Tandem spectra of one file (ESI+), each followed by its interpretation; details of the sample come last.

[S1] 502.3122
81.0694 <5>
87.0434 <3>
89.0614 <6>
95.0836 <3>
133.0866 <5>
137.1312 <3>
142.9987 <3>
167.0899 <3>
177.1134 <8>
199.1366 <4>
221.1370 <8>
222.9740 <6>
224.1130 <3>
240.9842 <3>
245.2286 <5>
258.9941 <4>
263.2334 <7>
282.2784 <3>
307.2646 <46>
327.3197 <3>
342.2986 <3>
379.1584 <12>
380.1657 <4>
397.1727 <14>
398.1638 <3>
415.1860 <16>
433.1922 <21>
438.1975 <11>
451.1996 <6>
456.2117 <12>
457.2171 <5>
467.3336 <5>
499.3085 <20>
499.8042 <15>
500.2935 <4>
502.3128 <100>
Ion formula probably C27H45NNaO6+. A better scan would help confirm this. Eluted at 5.9 min.

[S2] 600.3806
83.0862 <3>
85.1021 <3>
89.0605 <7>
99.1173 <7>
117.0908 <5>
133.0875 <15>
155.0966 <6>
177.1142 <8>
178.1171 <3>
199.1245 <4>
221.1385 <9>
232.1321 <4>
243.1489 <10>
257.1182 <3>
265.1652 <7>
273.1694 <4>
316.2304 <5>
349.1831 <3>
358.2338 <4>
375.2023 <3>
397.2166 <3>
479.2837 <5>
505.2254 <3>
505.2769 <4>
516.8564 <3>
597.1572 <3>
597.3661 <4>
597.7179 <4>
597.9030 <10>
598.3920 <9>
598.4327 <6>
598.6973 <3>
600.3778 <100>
Small ions: 117.0908 C6H13O2+, 99.1173 C7H15+. Eluted at 6.0 min.

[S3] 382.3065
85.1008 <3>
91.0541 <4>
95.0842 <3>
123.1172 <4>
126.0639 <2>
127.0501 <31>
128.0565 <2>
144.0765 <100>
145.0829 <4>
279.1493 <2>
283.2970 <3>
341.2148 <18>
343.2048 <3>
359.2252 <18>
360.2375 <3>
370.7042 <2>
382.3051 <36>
Ion formula probably C21H40N3O3+. A better scan would help confirm this. Eluted at 6.0 min.

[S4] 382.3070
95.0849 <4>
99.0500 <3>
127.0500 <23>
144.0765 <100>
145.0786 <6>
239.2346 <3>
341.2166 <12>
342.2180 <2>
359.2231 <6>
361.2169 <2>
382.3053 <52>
Ion formula probably C21H40N3O3+. A better scan would help confirm this. Eluted at 6.0 min.

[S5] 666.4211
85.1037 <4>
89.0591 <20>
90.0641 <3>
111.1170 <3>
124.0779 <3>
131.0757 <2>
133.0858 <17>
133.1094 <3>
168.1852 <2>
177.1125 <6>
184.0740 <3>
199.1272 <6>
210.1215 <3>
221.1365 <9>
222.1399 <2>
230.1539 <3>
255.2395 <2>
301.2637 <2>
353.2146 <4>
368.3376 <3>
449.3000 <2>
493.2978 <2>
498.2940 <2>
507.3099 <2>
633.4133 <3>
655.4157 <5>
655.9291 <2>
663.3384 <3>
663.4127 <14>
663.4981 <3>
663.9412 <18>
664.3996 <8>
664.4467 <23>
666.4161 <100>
Small ions: 133.0858 C6H13O3+, 111.1170 C8H15+, 89.0591 C4H9O2+. Possible markers: 133.0858 (polyethylene glycol unit), 89.0591 (polyethylene glycol unit). Eluted at 6.0 min.

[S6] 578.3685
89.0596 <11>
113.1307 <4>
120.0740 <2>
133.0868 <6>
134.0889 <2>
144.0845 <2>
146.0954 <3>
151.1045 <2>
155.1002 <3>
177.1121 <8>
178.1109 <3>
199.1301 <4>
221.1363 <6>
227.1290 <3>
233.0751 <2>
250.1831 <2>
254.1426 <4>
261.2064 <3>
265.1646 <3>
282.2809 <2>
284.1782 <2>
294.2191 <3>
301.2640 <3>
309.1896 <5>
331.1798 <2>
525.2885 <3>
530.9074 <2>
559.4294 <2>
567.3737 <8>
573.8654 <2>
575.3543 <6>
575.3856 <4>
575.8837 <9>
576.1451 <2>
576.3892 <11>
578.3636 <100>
Small ions: 146.0954 C10H12N+, 89.0596 C4H9O2+. Possible markers: 89.0596 (polyethylene glycol unit). Eluted at 6.0 min.

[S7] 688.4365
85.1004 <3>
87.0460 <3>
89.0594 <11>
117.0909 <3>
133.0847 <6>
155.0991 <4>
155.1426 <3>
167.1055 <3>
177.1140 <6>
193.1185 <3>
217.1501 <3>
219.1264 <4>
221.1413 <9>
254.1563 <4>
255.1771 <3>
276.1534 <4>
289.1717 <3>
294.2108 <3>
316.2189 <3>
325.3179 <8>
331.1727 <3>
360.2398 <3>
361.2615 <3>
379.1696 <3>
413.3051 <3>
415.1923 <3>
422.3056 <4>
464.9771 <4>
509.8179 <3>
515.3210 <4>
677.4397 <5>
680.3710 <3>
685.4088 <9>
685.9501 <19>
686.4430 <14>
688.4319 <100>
Small ions: 117.0909 C6H13O2+, 89.0594 C4H9O2+, 85.1004 C6H13+. Possible markers: 89.0594 (polyethylene glycol unit). Eluted at 6.0 min.

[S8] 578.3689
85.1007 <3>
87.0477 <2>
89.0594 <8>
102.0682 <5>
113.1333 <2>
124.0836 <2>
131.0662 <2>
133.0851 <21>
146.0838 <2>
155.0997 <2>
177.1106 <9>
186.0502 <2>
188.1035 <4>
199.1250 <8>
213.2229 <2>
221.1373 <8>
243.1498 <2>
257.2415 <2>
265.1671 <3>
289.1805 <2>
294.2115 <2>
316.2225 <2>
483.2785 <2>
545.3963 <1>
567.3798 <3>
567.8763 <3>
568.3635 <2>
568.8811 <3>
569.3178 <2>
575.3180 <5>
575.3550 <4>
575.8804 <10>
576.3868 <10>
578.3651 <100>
Small ions: 89.0594 C4H9O2+, 85.1007 C6H13+. Possible markers: 89.0594 (polyethylene glycol unit). Eluted at 6.0 min.

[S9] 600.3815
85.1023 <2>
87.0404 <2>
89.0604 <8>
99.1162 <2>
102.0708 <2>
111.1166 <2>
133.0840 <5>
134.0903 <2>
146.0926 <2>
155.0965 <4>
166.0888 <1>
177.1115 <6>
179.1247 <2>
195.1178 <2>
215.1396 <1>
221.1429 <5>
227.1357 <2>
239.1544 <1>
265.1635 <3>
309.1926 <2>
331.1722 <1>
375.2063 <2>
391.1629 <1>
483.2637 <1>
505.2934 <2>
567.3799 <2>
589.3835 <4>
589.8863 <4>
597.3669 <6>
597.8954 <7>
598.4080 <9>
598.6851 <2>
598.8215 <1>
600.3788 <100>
Small ions: 111.1166 C8H15+, 99.1162 C7H15+. Eluted at 6.0 min.

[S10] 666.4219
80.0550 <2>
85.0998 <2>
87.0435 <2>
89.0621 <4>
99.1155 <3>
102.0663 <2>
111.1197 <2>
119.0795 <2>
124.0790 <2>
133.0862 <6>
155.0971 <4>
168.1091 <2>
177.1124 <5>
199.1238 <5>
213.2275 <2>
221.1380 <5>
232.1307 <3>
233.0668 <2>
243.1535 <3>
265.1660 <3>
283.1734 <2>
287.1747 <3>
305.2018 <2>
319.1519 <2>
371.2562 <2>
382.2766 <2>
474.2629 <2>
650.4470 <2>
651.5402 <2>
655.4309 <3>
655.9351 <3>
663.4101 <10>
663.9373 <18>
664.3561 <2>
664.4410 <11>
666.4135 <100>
Small ions: 133.0862 C6H13O3+, 87.0435 C4H7O2+. Possible markers: 133.0862 (polyethylene glycol unit). Eluted at 6.0 min.

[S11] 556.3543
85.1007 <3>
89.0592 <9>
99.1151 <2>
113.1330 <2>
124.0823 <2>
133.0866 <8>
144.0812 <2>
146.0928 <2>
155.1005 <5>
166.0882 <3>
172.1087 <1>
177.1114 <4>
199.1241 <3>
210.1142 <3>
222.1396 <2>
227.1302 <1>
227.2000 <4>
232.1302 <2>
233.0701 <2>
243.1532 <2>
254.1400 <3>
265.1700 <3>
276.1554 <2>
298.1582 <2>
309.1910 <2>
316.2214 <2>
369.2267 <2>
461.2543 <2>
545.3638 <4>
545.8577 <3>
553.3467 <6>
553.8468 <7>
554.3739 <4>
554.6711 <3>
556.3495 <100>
Small ions: 113.1330 C8H17+, 89.0592 C4H9O2+, 85.1007 C6H13+. Possible markers: 89.0592 (polyethylene glycol unit). Eluted at 6.0 min.

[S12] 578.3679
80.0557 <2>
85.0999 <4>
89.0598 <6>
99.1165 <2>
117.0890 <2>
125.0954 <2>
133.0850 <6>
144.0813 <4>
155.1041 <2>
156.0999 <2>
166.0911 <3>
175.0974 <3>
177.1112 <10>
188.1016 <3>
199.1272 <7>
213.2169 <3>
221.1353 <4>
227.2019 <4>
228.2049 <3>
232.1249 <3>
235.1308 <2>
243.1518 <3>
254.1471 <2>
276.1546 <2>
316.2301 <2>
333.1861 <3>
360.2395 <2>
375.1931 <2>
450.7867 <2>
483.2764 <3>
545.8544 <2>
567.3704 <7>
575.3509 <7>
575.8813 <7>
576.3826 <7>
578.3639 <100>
Small ions: 144.0813 C10H10N+, 99.1165 C7H15+, 89.0598 C4H9O2+. Possible markers: 89.0598 (polyethylene glycol unit). Eluted at 6.0 min.

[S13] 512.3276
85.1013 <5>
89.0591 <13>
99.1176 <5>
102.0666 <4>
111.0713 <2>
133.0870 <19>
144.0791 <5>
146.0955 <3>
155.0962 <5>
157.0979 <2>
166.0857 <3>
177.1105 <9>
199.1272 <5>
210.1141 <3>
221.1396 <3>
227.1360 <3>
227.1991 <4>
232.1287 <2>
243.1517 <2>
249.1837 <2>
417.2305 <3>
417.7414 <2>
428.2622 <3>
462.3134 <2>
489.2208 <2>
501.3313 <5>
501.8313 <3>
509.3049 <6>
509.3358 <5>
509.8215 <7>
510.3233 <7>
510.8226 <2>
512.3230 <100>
Small ions: 146.0955 C10H12N+, 89.0591 C4H9O2+, 85.1013 C6H13+. Possible markers: 89.0591 (polyethylene glycol unit). Eluted at 6.0 min.

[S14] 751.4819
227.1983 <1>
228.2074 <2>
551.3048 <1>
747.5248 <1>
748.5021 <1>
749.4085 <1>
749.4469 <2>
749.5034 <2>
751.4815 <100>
Ion formula probably C36H72NaO14+. Eluted at 6.1 min.

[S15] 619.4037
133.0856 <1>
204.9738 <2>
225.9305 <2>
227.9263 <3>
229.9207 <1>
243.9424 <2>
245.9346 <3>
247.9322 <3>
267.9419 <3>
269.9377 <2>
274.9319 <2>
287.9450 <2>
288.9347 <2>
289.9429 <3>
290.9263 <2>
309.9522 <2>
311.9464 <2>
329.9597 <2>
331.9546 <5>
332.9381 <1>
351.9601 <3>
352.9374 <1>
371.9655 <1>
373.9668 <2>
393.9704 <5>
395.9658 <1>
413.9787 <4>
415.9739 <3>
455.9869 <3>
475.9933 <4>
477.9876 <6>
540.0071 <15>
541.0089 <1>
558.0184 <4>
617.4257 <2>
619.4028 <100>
Ion formula probably C30H60NaO11+. Eluted at 6.1 min.
